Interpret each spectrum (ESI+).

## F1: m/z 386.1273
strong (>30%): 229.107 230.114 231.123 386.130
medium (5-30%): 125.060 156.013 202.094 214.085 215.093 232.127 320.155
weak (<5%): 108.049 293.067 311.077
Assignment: Ion formula C18H20N5O3S+; adduct and structure open. A better scan would help confirm this. Elutes at 5.0 min.

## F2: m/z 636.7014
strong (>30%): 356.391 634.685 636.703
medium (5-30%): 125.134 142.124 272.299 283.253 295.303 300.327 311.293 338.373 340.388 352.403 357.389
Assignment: Best ion formula, uncertain: C43H90NO+. Elutes at 10.5 min.

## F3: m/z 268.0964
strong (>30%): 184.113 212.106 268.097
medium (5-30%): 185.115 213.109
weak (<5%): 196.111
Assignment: Ion formula C16H14NO3+; adduct and structure open. Likely class: Coumarins and derivatives. A better scan would help confirm this. Elutes at 4.8 min.
Chance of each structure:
- 0.30 Coumarin 343, O=C(O)c1cc2cc3c4c(c2oc1=O)CCCN4CCC3 as [M+H-H2O]+
- 0.03 Cc1cc(=O)oc2c1c(=O)n1c3c(cccc23)CCC1 as [M+H]+
- 0.67 none of these
Assigned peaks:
- 184.113: C13H14N+
- 212.106: C14H14NO+
- 268.097: precursor

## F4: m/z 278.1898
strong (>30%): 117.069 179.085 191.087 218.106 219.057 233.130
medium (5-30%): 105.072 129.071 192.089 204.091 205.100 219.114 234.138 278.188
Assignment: Best ion formula, uncertain: C20H24N+. This spectrum alone may not be enough to confirm it. Much of the strong signal is not assigned to this ion. Elutes at 4.7 min.

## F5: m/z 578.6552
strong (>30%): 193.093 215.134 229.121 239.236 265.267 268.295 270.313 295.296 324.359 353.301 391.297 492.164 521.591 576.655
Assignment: Best ion formula, uncertain: C40H84N+. A better scan would help confirm this. Elutes at 8.2 min.

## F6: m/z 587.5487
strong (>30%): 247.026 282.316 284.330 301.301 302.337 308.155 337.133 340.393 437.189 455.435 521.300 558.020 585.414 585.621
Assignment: Best ion formula, uncertain: C36H72N2NaO2+. This ion alone may not settle the call. Elutes at 10.5 min.

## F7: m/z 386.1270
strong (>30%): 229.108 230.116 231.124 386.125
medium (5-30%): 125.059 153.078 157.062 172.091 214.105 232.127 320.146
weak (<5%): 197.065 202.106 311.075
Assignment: Ion C18H20N5O3S+, likely [M+H]+ of C18H19N5O3S; structure open. Elutes at 4.5 min.
Chance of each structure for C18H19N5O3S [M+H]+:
- 0.30 Nc1ccc(S(=O)(=O)Nc2nc3ccccc3nc2N2CCOCC2)cc1
- 0.70 none of these
Assigned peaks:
- 125.059: C7H9O2+
- 153.078: C6H9N4O+
- 157.062: C6H9N2O3+
- 172.091: C7H14N3S+
- 229.108: C12H13N4O+
- 230.116: C12H14N4O+•
- 231.124: C12H15N4O+
- 386.125: precursor

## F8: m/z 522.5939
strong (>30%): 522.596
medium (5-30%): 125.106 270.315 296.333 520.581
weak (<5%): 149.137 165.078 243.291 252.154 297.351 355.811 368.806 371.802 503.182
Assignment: Ion formula C36H76N+; adduct and structure open. A better scan would help confirm this. Elutes at 7.9 min.

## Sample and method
Instrument: maXis
Study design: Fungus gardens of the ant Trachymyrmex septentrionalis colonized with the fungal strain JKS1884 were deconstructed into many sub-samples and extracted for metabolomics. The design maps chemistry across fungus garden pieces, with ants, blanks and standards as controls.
Sample metadata: method: C18 reverse phase, ESI positive, maXis Q-TOF; run type: standard
Study: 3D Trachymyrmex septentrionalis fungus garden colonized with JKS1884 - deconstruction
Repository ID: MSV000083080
